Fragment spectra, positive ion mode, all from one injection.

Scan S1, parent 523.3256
20-100% at m/z 335.220 [C18H32NaO4+], 523.325 [C27H48NaO8+ precursor].
5-20% at m/z 211.094 [C9H16NaO4+], 317.208 [C18H30NaO3+].
0-5% at m/z 81.071, 95.086, 125.097, 145.029, 177.054 [C10H9O3+], 178.059, 243.211, 346.273, 351.183, 391.178, 431.129, 505.314 [C27H46NaO7+].
Identity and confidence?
C27H48NaO8+; most likely C27H48O8 as [M+Na]+. No structure assigned. It comes off at 8.2 min.

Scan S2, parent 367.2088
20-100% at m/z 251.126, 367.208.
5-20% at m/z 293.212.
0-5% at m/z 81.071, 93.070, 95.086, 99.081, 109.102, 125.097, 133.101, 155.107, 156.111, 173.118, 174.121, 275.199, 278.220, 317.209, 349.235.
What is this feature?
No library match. No confident formula. Small ions: 173.118 C9H17O3+, 125.097 C8H13O+, 109.102 C8H13+, 95.086 C7H11+, 93.070 C7H9+, 81.071 C6H9+. It comes off at 8.2 min.

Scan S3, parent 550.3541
20-100% at m/z 104.108 [C5H14NO+], 184.074 [C5H15NO4P+].
5-20% at m/z 86.097 [C5H12N+], 125.000 [C2H6O4P+], 353.269 [C21H37O4+], 518.325 [C26H49NO7P+].
0-5% at m/z 81.071, 95.086, 99.081, 229.144, 261.222, 279.232, 500.314 [C26H47NO6P+].
Best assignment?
Tentatively the lipid LPC 19:2;O (C27H52NO8P, [M+H]+). It comes off at 8.3 min.

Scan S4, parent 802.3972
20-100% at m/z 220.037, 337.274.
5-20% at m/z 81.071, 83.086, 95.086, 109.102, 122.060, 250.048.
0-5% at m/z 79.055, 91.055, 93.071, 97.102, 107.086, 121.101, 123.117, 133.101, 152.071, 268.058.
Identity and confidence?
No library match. No confident formula. Small ions: 122.060 C7H8NO+, 109.102 C8H13+, 95.086 C7H11+, 83.086 C6H11+, 81.071 C6H9+. It comes off at 8.4 min.

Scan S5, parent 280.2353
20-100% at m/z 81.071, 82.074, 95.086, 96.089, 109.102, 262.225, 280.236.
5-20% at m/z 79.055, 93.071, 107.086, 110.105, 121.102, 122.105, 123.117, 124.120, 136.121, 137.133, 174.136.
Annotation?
The ion is C18H31O2+. The selected precursor is its M+1 isotope peak. It comes off at 8.4 min.

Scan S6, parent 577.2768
20-100% at m/z 81.071 [C6H9+], 93.070 [C7H9+], 95.086 [C7H11+], 98.985 [H4O4P+], 107.086 [C8H11+], 121.102 [C9H13+], 135.117 [C10H15+], 155.011 [C3H8O5P+], 243.211 [C18H27+], 261.221 [C18H29O+], 335.258 [C21H35O3+].
5-20% at m/z 79.055 [C6H7+], 109.102 [C8H13+], 119.086 [C9H11+], 133.101 [C10H13+], 145.101 [C11H13+], 149.133 [C11H17+], 173.133 [C13H17+].
Best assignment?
Tentative composition C27H46O11P+. It comes off at 8.5 min.

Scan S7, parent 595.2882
20-100% at m/z 81.071 [C6H9+], 93.070 [C7H9+], 95.086 [C7H11+], 98.985 [H4O4P+], 155.010 [C3H8O5P+], 261.221 [C18H29O+], 335.258 [C21H35O3+].
5-20% at m/z 79.055 [C6H7+], 91.055 [C7H7+], 105.070 [C8H9+], 107.086 [C8H11+], 109.102 [C8H13+], 119.086 [C9H11+], 121.102 [C9H13+], 133.101 [C10H13+], 135.117 [C10H15+], 149.133 [C11H17+], 243.211 [C18H27+].
What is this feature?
Probably LPI 18:3, C27H47O12P, as [M+H]+. It comes off at 8.5 min.

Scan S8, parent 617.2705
20-100% at m/z 176.993 [C3H7NaO5P+], 265.009 [C6H11NaO8P+], 283.019 [C6H13NaO9P+], 335.258, 437.207 [C21H35NaO6P+], 617.270 [C27H47NaO12P+ precursor].
5-20% at m/z 79.055 [C6H7+], 81.071 [C6H9+], 91.055 [C7H7+], 93.071 [C7H9+], 95.086 [C7H11+], 105.071 [C8H9+], 107.086 [C8H11+], 120.966, 203.053 [C6H12NaO6+], 375.251 [C21H36NaO4+], 455.218 [C21H37NaO7P+], 599.260 [C27H45NaO11P+].
What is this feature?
Probably LPI 18:3, C27H47O12P, as [M+Na]+. It comes off at 8.5 min.

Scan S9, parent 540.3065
20-100% at m/z 86.097 [C5H12N+], 146.982 [C2H5NaO4P+], 335.258, 481.233 [C23H39NaO7P+], 540.306 [C26H48NNaO7P+ precursor].
5-20% at m/z 81.071 [C6H9+], 93.070 [C7H9+], 95.086 [C7H11+], 357.240.
0-5% at m/z 79.055 [C6H7+], 91.055, 104.108 [C5H14NO+], 105.070, 107.086, 109.102 [C8H13+], 119.086, 121.102, 135.117.
What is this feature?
Tentatively the lipid LPC 18:3 (C26H48NO7P, [M+Na]+). It comes off at 8.5 min.

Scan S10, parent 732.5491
20-100% at m/z 117.091 [C6H13O2+], 175.133 [C9H19O3+].
5-20% at m/z 99.081 [C6H11O+], 101.097 [C6H13O+], 115.076 [C6H11O2+], 177.055 [C10H9O3+], 233.175 [C12H25O4+].
0-5% at m/z 157.123, 184.073.
Identity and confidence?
Likely PPG (12), CC(O)COC(C)COC(C)COC(C)COC(C)COC(C)COC(C)COC(C)COC(C)COC(C)COC(C)COC(C)CO (C36H74O13, [M+NH4]+). Likely class: Organooxygen compounds. It comes off at 8.5 min.
Chance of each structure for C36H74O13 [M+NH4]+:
  PPG (12), CC(O)COC(C)COC(C)COC(C)COC(C)COC(C)COC(C)COC(C)COC(C)COC(C)COC(C)COC(C)CO 89%
  not listed 11%

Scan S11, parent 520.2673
20-100% at m/z 81.071 [C6H9+], 88.040 [C3H6NO2+], 93.071 [C7H9+], 95.086 [C7H11+], 98.985 [H4O4P+], 106.050 [C3H8NO3+], 261.221 [C18H29O+], 335.258 [C21H35O3+].
5-20% at m/z 79.055 [C6H7+], 107.086 [C8H11+], 109.102 [C8H13+], 119.086 [C9H11+], 121.102 [C9H13+], 135.117 [C10H15+], 155.011 [C3H8O5P+], 173.021 [C3H10O6P+], 184.074 [C5H15NO4P+], 243.211 [C18H27+].
Which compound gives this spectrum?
Probably LPS 18:3, C24H42NO9P, as [M+H]+. It comes off at 8.5 min.

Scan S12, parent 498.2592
20-100% at m/z 437.207 [C21H35NaO6P+], 455.217 [C21H37NaO7P+], 498.259 [C23H42NNaO7P+ precursor].
5-20% at m/z 120.966, 176.993 [C3H7NaO5P+], 195.003 [C3H9NaO6P+], 335.258, 357.240 [C21H34NaO3+], 375.251 [C21H36NaO4+].
0-5% at m/z 79.055, 81.071, 93.070, 95.086, 107.086, 145.998, 164.008.
Annotation?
Tentatively the lipid LPE 18:3 (C23H42NO7P, [M+Na]+). It comes off at 8.6 min.

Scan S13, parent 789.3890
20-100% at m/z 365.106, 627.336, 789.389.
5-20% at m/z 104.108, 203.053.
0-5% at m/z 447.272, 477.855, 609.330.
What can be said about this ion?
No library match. No confident formula. Precursor loses C6H10O5 to 627.336. Small ions: 104.108 C5H14NO+. It comes off at 8.6 min.

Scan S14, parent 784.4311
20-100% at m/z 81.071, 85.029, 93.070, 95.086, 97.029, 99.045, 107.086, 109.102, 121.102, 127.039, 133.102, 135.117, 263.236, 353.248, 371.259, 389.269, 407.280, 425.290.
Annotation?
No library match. No confident formula. Small ions: 135.117 C10H15+, 133.102 C10H13+, 127.039 C6H7O3+, 121.102 C9H13+, 109.102 C8H13+, 107.086 C8H11+, 99.045 C5H7O2+, 97.029 C5H5O2+, 95.086 C7H11+, 93.070 C7H9+, 85.029 C4H5O2+, 81.071 C6H9+. It comes off at 8.6 min.

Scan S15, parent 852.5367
20-100% at m/z 104.108 [C5H14NO+], 481.233 [C23H39NaO7P+], 540.307 [C26H48NNaO7P+].
5-20% at m/z 86.097 [C5H12N+], 146.982 [C2H5NaO4P+].
0-5% at m/z 335.259.
Best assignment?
Tentative composition C44H80NNaO11P+. It comes off at 8.6 min.

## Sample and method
Sample origin: Mus musculus
Mass spectrometer: Q Exactive
Preparation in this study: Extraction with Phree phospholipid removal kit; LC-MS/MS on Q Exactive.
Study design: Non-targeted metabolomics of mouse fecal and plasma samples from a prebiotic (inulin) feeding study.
Treatment: inulin prebiotic
Extract: Phree phospholipid removal kit
Study: Plasma and Fecal Samples
